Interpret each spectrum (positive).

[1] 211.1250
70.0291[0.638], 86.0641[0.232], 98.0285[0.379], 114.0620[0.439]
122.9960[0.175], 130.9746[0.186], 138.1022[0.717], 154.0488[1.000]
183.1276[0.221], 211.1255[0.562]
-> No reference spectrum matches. No formula scored well. Retention 92 s.

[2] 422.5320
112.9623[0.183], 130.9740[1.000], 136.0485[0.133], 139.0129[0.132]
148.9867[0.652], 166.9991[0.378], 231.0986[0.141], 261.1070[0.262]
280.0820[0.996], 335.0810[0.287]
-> Likely inorganic or metal-containing ion. A better scan would help confirm this. Estimated probability 0.78. Retention 98 s.

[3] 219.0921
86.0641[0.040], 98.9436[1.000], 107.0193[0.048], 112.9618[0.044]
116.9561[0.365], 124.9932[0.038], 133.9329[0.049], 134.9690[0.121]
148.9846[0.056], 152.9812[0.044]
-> Likely inorganic or metal-containing ion. Estimated probability 0.80. Retention 105 s.

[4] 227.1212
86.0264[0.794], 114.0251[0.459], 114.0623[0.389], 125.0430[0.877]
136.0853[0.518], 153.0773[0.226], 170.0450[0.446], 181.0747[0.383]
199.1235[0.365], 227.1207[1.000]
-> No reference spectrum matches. No formula scored well. Retention 117 s.

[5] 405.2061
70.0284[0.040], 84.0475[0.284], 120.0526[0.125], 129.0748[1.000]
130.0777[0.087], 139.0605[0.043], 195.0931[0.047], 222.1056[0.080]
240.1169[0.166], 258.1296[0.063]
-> Reads as magnesium adduct ion (MgC14H34N2O8Na+). Estimated probability 0.58. Retention 127 s.

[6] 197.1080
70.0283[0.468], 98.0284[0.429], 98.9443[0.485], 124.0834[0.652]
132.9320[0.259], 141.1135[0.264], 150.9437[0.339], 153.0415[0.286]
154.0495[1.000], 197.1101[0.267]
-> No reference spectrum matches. No formula scored well. Retention 128 s.

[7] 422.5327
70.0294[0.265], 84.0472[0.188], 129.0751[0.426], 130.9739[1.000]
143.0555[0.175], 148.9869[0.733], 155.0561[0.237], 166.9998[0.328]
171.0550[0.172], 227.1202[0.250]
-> Likely inorganic or metal-containing ion. A better scan would help confirm this. Estimated probability 0.78. Retention 133 s.

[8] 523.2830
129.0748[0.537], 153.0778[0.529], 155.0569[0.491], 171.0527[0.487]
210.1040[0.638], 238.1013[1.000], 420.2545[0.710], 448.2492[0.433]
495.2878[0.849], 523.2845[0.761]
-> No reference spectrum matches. No formula scored well. Mass differences fit CO to 495.2878, C2H5NO2 to 448.2492. Retention 139 s.

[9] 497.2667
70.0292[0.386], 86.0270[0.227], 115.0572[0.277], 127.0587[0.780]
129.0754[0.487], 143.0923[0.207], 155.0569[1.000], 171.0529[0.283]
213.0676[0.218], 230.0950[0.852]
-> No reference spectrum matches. No formula scored well. By mass alone: 143.0923 C5H11N4O+, 70.0292 C3H4NO+. Retention 139 s.

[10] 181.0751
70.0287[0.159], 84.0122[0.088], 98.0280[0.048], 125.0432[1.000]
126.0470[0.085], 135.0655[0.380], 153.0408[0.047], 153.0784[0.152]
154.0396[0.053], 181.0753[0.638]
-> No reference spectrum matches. No formula scored well. Retention 141 s.

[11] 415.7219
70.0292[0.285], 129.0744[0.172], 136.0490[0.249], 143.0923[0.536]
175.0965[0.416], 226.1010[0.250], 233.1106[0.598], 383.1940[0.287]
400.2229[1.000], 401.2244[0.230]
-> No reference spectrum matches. No formula scored well. By mass alone: 143.0923 C5H11N4O+, 70.0292 C3H4NO+. Retention 144 s.

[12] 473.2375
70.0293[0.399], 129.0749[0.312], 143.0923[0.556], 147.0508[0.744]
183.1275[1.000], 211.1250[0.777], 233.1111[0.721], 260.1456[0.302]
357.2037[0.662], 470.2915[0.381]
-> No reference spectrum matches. No formula scored well. By mass alone: 143.0923 C5H11N4O+. Retention 146 s.

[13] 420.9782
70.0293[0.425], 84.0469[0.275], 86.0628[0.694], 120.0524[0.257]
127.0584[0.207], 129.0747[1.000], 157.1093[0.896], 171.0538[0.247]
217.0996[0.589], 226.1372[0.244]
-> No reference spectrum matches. No formula scored well. By mass alone: 70.0293 C3H4NO+. Retention 147 s.

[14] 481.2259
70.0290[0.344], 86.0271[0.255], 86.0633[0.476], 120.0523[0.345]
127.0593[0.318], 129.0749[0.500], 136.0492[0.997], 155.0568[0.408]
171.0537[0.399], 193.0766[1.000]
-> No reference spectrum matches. No formula scored well. By mass alone: 70.0290 C3H4NO+. Retention 149 s.

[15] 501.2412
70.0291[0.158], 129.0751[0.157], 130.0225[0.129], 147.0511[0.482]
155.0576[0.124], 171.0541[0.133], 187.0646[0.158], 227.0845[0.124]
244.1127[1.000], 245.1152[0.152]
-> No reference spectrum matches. No formula scored well. By mass alone: 70.0291 C3H4NO+. Retention 149 s.

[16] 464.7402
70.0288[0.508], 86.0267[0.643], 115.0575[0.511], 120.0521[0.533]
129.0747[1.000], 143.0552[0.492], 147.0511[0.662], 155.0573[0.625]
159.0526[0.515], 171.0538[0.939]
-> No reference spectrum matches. No formula scored well. By mass alone: 70.0288 C3H4NO+. Retention 151 s.

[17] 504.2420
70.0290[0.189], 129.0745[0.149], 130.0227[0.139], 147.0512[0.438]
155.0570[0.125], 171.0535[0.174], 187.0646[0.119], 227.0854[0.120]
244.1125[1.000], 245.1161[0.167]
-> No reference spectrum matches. No formula scored well. By mass alone: 70.0290 C3H4NO+. Retention 152 s.

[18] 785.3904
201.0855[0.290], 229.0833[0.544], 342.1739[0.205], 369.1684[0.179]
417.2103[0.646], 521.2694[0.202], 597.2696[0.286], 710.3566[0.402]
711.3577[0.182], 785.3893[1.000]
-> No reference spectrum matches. No formula scored well. Mass differences fit C2H5NO2 to 710.3566. Retention 163 s.

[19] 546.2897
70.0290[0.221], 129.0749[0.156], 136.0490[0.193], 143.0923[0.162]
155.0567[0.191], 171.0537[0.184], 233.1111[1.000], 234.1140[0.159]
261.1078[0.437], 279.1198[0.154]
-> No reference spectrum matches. No formula scored well. By mass alone: 143.0923 C5H11N4O+, 70.0290 C3H4NO+. Retention 163 s.

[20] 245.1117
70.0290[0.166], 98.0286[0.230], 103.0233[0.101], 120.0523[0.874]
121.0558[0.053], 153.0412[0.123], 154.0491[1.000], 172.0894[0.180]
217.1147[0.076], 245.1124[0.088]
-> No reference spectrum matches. No formula scored well. Mass differences fit C3H9NO2 to 154.0491. By mass alone: 70.0290 C3H4NO+. Retention 175 s.

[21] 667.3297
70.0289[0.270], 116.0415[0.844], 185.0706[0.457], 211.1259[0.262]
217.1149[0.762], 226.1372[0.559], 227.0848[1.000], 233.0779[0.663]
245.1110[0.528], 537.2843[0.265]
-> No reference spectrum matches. No formula scored well. By mass alone: 70.0289 C3H4NO+. Retention 187 s.

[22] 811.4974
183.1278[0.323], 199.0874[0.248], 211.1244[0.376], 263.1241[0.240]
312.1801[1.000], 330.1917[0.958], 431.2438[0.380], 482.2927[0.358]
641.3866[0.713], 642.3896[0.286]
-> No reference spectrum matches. No formula scored well. Retention 187 s.

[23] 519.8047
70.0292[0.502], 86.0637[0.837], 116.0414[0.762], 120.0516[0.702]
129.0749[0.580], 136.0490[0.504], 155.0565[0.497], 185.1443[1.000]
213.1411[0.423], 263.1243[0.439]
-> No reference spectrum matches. No formula scored well. By mass alone: 70.0292 C3H4NO+. Retention 189 s.

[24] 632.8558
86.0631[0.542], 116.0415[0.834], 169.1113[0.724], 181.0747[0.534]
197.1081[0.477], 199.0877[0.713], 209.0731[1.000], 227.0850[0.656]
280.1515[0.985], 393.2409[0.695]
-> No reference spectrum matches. No formula scored well. Retention 192 s.

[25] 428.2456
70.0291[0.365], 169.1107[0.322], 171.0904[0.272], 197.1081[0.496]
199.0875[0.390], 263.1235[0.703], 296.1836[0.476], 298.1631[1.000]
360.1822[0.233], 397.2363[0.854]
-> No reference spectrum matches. No formula scored well. Mass differences fit C5H8 to 360.1822. By mass alone: 70.0291 C3H4NO+. Retention 200 s.

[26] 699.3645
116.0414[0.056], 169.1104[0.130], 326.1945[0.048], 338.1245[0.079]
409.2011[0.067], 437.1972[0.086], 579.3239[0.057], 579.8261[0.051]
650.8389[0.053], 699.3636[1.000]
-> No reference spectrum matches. Ranked ion formulas (unconfirmed): C38H51F3N4O3P+ (score 0.19, explains 68%). Retention 203 s.

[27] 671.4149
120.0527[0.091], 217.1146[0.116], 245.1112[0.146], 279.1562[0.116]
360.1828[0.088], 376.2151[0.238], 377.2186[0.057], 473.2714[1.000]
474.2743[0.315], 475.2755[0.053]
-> Ion formula probably C35H55N6O7+. The call may need more than this one scan. Estimated probability 0.56. Retention 206 s.
Fragment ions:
- m/z 245.1112 C8H15N5O4+•
- m/z 279.1562 C12H19N6O2+
- m/z 360.1828 C21H22N5O+
- m/z 376.2151 C24H28N2O2+•
- m/z 473.2714 C20H37N6O7+ loss of C15H18

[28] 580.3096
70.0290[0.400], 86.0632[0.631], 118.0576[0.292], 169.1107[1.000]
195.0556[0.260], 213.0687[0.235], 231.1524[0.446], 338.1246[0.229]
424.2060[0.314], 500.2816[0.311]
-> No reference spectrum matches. No formula scored well. By mass alone: 70.0290 C3H4NO+. Retention 225 s.

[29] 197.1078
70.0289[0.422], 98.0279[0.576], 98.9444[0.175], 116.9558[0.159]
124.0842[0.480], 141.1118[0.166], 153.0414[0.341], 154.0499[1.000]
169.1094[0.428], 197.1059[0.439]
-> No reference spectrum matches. No formula scored well. Retention 235 s.

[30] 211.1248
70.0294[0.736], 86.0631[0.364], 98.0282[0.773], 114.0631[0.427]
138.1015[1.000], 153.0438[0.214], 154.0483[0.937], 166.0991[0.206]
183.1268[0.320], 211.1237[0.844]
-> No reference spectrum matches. No formula scored well. Retention 242 s.

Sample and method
Organism or sample type: Staphylococcus sp.
Mass spectrometer: impact HD
Material: culture extract of skin isolate
Setting: human skin isolate
Extract: SPE HLB, 100% MeOH elution
Medium: TSB
Project: Human Skin Microbiome Isolates
